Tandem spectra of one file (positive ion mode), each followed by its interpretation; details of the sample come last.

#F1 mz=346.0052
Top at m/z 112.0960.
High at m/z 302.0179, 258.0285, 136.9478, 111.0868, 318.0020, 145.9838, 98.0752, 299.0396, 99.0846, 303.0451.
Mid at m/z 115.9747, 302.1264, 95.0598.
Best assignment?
Precursor loses CO2 to 302.0179. Small ions: 95.0598 C5H7N2+. It comes off at 5.8 min.

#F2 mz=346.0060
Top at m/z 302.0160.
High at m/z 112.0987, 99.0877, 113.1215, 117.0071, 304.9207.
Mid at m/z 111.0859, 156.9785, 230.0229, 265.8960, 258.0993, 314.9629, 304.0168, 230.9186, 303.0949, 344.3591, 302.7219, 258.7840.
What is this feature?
Precursor loses CO2 to 302.0160. Formula candidates: C12H13ClN3O3S2+ (48% of fragment height). It comes off at 5.3 min.

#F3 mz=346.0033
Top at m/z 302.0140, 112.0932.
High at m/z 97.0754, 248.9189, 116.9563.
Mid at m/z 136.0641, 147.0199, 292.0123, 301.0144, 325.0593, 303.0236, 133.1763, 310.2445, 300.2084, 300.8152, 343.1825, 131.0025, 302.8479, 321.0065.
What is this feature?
Precursor loses CO2 to 302.0140. Small ions: 97.0754 C5H9N2+. It comes off at 4.8 min.

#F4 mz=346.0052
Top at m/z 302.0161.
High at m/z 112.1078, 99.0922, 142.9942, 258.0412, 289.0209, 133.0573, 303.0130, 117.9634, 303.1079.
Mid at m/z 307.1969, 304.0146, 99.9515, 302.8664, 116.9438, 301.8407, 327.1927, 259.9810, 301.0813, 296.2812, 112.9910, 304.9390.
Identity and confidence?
Precursor loses CO2 to 302.0161. Small ions: 99.0922 C5H11N2+. It comes off at 5.8 min.

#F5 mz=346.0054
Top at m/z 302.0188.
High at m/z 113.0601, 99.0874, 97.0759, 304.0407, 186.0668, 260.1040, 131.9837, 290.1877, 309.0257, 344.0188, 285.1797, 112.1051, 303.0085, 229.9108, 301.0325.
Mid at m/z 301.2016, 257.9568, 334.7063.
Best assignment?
Small ions: 113.0601 C6H9O2+, 97.0759 C5H9N2+. Formula candidates: C8H14NO10P2+ (38% of fragment height). It comes off at 5.9 min.

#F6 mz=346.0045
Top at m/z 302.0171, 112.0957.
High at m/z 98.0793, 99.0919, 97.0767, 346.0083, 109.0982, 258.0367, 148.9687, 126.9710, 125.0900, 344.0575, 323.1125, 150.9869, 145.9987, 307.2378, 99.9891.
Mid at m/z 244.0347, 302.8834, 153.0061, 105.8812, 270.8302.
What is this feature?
Precursor loses CO2 to 302.0171. Small ions: 99.0919 C5H11N2+, 97.0767 C5H9N2+. It comes off at 5.1 min.

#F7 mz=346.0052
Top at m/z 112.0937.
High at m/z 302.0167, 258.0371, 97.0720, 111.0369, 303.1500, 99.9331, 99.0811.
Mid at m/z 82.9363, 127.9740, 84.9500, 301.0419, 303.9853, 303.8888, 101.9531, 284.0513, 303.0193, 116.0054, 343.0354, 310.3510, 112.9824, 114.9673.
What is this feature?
Precursor loses CO2 to 302.0167. Small ions: 99.0811 C6H11O+. It comes off at 5.9 min.

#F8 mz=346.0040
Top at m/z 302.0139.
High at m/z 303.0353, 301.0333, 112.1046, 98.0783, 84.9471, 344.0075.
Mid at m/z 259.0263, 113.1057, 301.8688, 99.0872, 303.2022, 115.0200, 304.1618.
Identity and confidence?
Precursor loses CO2 to 302.0139. Small ions: 113.1057 C6H13N2+. It comes off at 5.3 min.

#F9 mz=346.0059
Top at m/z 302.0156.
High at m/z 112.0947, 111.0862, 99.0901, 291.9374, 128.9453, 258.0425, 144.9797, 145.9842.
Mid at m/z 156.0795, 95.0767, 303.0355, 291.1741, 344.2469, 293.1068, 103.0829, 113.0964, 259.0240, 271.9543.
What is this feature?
Precursor loses CO2 to 302.0156. Small ions: 99.0901 C5H11N2+. It comes off at 6.5 min.

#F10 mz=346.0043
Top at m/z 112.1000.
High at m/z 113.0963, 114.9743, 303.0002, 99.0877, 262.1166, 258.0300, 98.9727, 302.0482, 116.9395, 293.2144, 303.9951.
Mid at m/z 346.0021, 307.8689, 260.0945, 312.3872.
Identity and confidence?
Precursor loses C2H2O to 303.9951, HNCO to 303.0002. Small ions: 113.0963 C7H13O+. It comes off at 5.2 min.

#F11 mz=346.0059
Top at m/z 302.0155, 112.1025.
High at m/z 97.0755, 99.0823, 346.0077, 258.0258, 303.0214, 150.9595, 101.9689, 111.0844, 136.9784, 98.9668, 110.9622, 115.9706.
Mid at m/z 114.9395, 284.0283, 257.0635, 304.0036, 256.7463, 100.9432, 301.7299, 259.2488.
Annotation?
Precursor loses CO2 to 302.0155. Small ions: 97.0755 C5H9N2+. It comes off at 5.2 min.

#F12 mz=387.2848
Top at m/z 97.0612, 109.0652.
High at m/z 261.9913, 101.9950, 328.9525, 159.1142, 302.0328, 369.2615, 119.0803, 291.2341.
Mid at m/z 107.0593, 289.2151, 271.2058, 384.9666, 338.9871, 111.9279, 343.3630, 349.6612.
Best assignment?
Ion formula probably C25H39O3+. This scan alone may not settle the call. Much of the strong signal is not assigned to this ion. It comes off at 5.0 min.

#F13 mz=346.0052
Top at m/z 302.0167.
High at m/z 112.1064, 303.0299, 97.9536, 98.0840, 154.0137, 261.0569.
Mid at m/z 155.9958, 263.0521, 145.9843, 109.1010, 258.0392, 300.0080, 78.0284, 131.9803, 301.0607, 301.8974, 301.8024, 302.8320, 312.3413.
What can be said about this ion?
Precursor loses CO2 to 302.0167. Small ions: 154.0137 C6H4NO4+, 109.1010 C8H13+. It comes off at 5.5 min.

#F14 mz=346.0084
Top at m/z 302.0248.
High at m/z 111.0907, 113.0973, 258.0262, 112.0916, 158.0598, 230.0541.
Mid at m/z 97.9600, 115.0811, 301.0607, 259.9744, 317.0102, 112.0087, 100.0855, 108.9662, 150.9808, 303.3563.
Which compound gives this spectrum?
Small ions: 111.0907 C6H11N2+, 100.0855 C4H10N3+. It comes off at 6.0 min.

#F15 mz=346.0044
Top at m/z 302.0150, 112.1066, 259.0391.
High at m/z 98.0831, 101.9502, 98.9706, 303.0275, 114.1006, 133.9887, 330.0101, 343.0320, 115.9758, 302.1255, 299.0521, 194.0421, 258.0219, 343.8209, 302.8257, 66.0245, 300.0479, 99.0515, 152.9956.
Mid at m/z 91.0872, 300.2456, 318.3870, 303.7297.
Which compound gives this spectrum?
Precursor loses CO2 to 302.0150. Small ions: 91.0872 C3H11N2O+. It comes off at 4.4 min.

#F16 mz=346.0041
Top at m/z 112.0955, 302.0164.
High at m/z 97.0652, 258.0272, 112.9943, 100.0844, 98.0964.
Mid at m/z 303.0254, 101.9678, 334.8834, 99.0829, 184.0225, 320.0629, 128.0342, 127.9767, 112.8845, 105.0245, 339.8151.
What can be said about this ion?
Precursor loses CO2 to 302.0164. Small ions: 128.0342 C5H6NO3+, 98.0964 C6H12N+, 97.0652 C6H9O+. It comes off at 5.0 min.

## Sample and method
Source: Homo sapiens
Acquired on: micrOTOF-Q II
Study design: Metabolomics and lipidomics of cells infected with SARS-CoV-2 to find biomarkers of the inflammatory condition.
Method: HPLC-MS, micrOTOF-Q II
Title: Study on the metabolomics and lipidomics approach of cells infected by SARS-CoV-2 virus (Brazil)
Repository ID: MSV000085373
